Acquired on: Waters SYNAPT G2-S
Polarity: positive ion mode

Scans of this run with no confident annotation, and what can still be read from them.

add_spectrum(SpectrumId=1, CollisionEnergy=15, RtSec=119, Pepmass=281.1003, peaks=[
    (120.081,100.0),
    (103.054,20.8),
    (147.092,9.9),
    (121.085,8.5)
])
Likely formula C10H12N6O4 ([M+H]+, ion C10H13N6O4+). A better scan would help confirm this. (p = 0.73).
Ranked candidates for C10H12N6O4 [M+H]+: 3-hydroxy-2-(7H-purin-6-ylcarbamoylamino)butanoic acid, CC(O)C(NC(=O)Nc1ncnc2nc[nH]c12)C(=O)O 0.15; not listed 0.85

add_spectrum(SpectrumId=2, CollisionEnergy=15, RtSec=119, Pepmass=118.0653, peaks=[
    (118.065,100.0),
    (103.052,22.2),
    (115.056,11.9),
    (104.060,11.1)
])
Ion formula C8H8N+; adduct and structure open. May be an in-source fragment.

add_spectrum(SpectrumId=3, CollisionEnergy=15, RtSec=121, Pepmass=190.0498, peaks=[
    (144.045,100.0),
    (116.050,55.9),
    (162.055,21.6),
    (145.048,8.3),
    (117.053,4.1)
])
[M+H]+ of C10H7NO3, probably Kynurenic acid, O=C(O)c1cc(=O)c2ccccc2[nH]1. Likely class: Quinolines and derivatives. (p = 0.89).
Ranked candidates for C10H7NO3 [M+H]+: Kynurenic acid, O=C(O)c1cc(=O)c2ccccc2[nH]1 0.89; not listed 0.11
Peaks: m/z 116.050 C8H6N+ (loss of C2H2O3); m/z 144.045 C9H6NO+ (loss of CH2O2); m/z 162.055 C9H8NO2+ (loss of CO)

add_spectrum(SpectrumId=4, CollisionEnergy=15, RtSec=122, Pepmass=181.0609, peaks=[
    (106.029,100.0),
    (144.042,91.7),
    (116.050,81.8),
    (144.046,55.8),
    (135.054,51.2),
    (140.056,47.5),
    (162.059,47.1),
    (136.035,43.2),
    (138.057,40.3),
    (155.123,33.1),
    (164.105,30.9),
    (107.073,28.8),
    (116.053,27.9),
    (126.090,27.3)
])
Ion formula probably C8H9N2O3+. Some main peaks are unassigned, so the spectrum may be mixed.

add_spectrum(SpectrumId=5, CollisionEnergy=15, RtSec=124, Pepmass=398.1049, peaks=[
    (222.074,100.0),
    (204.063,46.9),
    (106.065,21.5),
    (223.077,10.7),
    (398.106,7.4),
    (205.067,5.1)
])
Likely formula C15H18F3NO8 ([M+H]+, ion C15H19F3NO8+). (p = 0.86).
Ranked candidates for C15H18F3NO8 [M+H]+: Cc1c(OCC(F)(F)F)ccnc1COC1OC(C(=O)O)C(O)C(O)C1O (in silico) 0.22; not listed 0.78
Peaks: m/z 222.074 C9H11F3NO2+; m/z 398.106 C15H19F3NO8+ precursor

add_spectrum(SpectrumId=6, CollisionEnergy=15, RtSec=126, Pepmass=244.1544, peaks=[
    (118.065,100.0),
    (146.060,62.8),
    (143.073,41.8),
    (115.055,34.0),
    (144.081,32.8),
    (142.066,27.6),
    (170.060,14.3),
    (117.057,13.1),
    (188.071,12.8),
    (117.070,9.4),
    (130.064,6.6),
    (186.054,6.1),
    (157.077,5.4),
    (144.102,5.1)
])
Ion formula probably C12H22NO4+. A better scan would help confirm this. (p = 0.82).
Peaks: m/z 115.055 C9H7+; m/z 117.070 C9H9+; m/z 118.065 C8H8N+; m/z 130.064 C9H8N+; m/z 142.066 C10H8N+; m/z 144.081 C10H10N+; m/z 144.102 C7H14NO2+; m/z 146.060 C9H8NO+ (loss of C3H14O3)

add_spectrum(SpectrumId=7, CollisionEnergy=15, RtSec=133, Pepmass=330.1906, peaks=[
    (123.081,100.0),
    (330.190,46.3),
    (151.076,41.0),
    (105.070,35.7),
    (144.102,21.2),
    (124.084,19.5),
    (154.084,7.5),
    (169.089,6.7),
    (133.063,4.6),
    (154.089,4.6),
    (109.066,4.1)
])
Tentatively the lipid CAR 9:2;O2 (C16H27NO6, [M+H]+). (p = 0.56).
Peaks: m/z 105.070 C8H9+; m/z 109.066 C7H9O+; m/z 123.081 C8H11O+; m/z 144.102 C7H14NO2+; m/z 151.076 C9H11O2+; m/z 330.190 C16H28NO6+ precursor

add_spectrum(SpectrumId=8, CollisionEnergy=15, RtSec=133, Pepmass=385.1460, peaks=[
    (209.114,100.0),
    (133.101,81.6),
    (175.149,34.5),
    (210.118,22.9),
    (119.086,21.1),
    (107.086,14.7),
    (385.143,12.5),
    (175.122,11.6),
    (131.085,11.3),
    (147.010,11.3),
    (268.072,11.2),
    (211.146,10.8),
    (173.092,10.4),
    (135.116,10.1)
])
Likely formula C16H26O9 ([M+Na]+, ion C16H26NaO9+). A better scan would help confirm this. (p = 0.92).
Peaks: m/z 107.086 C8H11+; m/z 119.086 C9H11+; m/z 131.085 C10H11+; m/z 133.101 C10H13+; m/z 135.116 C10H15+; m/z 173.092 C10H14NaO+; m/z 175.149 C13H19+; m/z 209.114 C10H18NaO3+; m/z 385.143 C16H26NaO9+ precursor

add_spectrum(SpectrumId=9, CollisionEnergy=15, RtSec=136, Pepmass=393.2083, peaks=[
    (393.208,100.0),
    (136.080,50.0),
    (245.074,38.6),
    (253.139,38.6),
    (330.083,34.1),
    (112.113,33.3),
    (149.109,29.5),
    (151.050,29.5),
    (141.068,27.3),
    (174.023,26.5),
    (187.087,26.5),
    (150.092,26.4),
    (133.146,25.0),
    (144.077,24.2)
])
Ion formula probably C16H34NaO9+. Another ion of the same compound would help confirm this. Some main peaks are unassigned, so the spectrum may be mixed.

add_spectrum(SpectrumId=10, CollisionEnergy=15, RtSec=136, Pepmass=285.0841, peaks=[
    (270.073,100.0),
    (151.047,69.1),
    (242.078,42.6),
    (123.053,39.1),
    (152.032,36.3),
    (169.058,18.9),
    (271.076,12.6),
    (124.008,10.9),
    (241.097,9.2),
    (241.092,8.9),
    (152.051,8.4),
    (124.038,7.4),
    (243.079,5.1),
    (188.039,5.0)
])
Likely formula C13H14N2O4 ([M+Na]+, ion C13H14N2NaO4+). (p = 0.70).
Peaks: m/z 123.053 C4H8N2NaO+; m/z 124.038 C4H7NNaO2+; m/z 151.047 C5H8N2NaO2+; m/z 152.032 C5H7NNaO3+; m/z 169.058 C5H10N2NaO3+; m/z 241.097 C12H14N2NaO2+ (loss of CO2); m/z 242.078 C12H13NNaO3+ (loss of HNCO)

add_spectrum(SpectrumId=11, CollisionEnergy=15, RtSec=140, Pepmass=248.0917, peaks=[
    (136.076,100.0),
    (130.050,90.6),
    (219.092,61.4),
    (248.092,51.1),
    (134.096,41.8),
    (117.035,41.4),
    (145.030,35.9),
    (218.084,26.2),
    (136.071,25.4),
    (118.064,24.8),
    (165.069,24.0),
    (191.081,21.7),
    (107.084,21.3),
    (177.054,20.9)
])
Ion formula probably C13H14NO4+. A better scan would help confirm this.

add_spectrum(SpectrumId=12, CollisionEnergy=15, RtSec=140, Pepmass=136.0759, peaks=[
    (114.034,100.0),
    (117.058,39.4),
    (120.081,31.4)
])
Ion formula probably C8H10NO+. Some main peaks are unassigned, so the spectrum may be mixed.

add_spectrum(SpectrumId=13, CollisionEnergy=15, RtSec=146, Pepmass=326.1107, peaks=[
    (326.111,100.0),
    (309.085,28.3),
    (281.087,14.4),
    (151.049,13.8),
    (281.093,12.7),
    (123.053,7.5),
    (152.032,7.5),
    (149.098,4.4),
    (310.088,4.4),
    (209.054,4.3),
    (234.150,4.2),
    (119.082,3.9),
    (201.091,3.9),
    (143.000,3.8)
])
[M+Na]+ of C15H17N3O4, probably indol-3-ylacetylglutamine, NC(=O)CCC(NC(=O)Cc1c[nH]c2ccccc12)C(=O)O. Likely class: Carboxylic acids and derivatives. A better scan would help confirm this. (p = 0.70).
Ranked candidates for C15H17N3O4 [M+Na]+: indol-3-ylacetylglutamine, NC(=O)CCC(NC(=O)Cc1c[nH]c2ccccc12)C(=O)O 0.70; NC(=O)CCC(NC(=O)Cc1cc2ccccc2[nH]1)C(=O)O 0.03; not listed 0.27
Peaks: m/z 123.053 C4H8N2NaO+; m/z 149.098 C10H13O+; m/z 151.049 C5H8N2NaO2+; m/z 152.032 C5H7NNaO3+; m/z 201.091 C13H13O2+; m/z 309.085 C15H14N2NaO4+ (loss of NH3); m/z 326.111 C15H17N3NaO4+ precursor

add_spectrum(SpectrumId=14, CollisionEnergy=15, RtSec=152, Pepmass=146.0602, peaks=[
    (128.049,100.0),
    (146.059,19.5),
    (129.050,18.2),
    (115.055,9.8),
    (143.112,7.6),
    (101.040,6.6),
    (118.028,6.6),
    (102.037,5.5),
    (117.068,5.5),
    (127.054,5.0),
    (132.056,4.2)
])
Ion formula C9H8NO+; adduct and structure open. A better scan would help confirm this. (p = 0.98).
Peaks: m/z 118.028 C7H4NO+ (loss of C2H4); m/z 128.049 C9H6N+ (loss of H2O); m/z 146.059 C9H8NO+ precursor

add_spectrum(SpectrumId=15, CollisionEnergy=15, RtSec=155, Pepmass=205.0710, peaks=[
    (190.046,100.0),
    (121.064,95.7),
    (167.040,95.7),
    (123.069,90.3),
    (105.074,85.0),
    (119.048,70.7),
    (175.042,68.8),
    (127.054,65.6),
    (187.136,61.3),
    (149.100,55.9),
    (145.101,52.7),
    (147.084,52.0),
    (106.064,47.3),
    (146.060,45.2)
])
Unassigned.

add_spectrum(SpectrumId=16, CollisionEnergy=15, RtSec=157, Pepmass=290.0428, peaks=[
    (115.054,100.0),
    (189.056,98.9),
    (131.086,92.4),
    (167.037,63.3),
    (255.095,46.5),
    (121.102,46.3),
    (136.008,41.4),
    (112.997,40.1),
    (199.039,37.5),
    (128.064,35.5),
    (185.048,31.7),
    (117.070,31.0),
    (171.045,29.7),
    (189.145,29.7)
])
By mass alone: 115.054 C9H7+.

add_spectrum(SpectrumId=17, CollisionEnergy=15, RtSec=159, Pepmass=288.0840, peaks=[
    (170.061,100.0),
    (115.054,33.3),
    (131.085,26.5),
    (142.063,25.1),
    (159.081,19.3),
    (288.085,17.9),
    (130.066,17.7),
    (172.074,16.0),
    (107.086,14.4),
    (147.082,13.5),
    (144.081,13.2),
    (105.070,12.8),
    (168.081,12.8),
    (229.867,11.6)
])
By mass alone: 144.081 C10H10N+, 130.066 C9H8N+, 107.086 C8H11+, 105.070 C8H9+. Tentative formulas, best first: C15H14NO5+ (score 0.26, explains 85%); C13H15NNaO5+ (score 0.16, explains 85%).

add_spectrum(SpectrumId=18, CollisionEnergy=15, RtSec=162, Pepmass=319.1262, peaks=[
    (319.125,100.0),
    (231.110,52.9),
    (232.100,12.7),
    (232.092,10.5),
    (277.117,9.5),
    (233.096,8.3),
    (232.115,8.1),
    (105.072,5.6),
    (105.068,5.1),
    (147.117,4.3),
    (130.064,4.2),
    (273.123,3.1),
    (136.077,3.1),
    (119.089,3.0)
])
Ion formula probably C14H20N2NaO5+. Another ion of the same compound would help confirm this. (p = 0.78).
Peaks: m/z 136.077 C8H10NO+; m/z 147.117 C11H15+; m/z 231.110 C11H16N2NaO2+ (loss of C3H4O3); m/z 273.123 C13H18N2NaO3+ (loss of CH2O2); m/z 277.117 C12H18N2NaO4+ (loss of C2H2O); m/z 319.125 C14H20N2NaO5+ precursor

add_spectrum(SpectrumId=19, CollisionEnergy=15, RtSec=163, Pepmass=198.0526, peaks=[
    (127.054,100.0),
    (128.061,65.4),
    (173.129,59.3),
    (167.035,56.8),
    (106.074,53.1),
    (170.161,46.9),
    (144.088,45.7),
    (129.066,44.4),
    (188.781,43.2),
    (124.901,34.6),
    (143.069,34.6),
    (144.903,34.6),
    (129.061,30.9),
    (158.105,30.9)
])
Ion formula probably C10H9NNaO2+. Another ion of the same compound would help confirm this. Some main peaks are unassigned, so the spectrum may be mixed.

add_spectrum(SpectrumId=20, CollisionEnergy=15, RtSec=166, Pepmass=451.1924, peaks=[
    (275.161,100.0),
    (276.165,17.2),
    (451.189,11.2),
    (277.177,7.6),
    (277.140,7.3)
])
Ion formula probably C21H32NaO9+. (p = 0.60).
Peaks: m/z 275.161 C15H24NaO3+; m/z 277.140 C14H22NaO4+; m/z 277.177 C15H26NaO3+; m/z 451.189 C21H32NaO9+ precursor

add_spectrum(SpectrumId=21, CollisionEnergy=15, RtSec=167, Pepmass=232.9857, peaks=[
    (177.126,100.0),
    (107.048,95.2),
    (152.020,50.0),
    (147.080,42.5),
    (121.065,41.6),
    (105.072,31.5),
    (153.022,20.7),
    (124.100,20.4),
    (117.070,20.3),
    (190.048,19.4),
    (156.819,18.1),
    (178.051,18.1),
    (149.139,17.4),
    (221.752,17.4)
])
Unknown.

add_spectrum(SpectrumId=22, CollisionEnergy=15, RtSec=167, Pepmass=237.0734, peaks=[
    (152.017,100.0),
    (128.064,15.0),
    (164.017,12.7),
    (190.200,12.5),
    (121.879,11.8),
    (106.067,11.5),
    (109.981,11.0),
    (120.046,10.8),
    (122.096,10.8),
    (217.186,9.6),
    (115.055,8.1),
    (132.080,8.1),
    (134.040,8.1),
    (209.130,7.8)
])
Unknown.

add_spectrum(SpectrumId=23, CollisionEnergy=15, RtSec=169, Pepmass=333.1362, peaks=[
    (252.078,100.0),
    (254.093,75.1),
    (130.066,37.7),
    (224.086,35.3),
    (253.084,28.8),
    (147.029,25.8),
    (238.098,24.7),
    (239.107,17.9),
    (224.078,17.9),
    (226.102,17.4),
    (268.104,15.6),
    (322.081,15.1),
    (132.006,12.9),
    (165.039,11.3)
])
By mass alone: 130.066 C9H8N+.

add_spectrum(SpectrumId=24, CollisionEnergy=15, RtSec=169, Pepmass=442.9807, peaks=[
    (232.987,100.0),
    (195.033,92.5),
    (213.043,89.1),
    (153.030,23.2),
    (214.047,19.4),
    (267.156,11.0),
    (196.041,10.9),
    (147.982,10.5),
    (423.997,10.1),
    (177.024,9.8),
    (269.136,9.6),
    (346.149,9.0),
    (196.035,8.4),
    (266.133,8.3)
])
Likely inorganic or metal-containing ion. A better scan would help confirm this. (p = 0.78)

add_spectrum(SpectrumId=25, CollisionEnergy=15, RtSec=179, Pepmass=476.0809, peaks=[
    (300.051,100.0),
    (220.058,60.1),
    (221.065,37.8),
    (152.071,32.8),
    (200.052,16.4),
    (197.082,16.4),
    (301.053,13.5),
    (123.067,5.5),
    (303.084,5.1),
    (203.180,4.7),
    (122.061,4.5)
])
Precursor loses C6H8O6 to 300.051. Tentative formulas, best first: C21H18NO12+ (score 0.37, explains 94%).

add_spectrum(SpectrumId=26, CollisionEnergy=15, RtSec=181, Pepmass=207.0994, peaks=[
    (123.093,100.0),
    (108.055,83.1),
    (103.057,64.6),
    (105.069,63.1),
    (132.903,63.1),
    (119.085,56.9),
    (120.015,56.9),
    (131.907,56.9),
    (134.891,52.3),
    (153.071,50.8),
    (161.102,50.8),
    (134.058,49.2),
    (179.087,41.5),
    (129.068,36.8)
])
Not annotated.

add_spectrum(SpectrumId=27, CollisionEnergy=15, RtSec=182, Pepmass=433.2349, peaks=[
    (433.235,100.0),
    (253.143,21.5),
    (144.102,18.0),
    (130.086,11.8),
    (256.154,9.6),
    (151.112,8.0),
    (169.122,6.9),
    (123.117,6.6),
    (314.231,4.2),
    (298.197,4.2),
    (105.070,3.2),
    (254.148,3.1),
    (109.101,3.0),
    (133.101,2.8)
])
Ion formula probably C20H37N2O6S+. (p = 0.74).
Peaks: m/z 105.070 C8H9+; m/z 109.101 C8H13+; m/z 123.117 C9H15+; m/z 130.086 C6H12NO2+; m/z 133.101 C10H13+; m/z 144.102 C7H14NO2+; m/z 151.112 C10H15O+; m/z 169.122 C10H17O2+; m/z 253.143 C14H21O4+; m/z 256.154 C13H22NO4+; m/z 314.231 C17H32NO4+; m/z 433.235 C20H37N2O6S+ precursor

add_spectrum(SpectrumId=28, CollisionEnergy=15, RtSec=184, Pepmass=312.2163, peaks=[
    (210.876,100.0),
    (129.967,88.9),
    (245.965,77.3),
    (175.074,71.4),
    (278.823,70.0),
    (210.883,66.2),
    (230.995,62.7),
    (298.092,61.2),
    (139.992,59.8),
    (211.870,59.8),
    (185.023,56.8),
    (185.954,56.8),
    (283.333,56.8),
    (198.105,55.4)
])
Ion formula C17H30NO4+; adduct and structure open. A better scan would help confirm this. Some main peaks are unassigned, so the spectrum may be mixed.

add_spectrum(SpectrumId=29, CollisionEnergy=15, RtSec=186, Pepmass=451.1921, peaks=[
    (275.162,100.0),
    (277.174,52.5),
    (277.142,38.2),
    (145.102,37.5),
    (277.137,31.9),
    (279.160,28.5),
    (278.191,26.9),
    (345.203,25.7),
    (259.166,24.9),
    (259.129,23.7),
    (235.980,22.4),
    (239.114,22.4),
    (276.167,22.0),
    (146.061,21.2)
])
Precursor loses C6H8O6 to 275.162. By mass alone: 145.102 C11H13+.
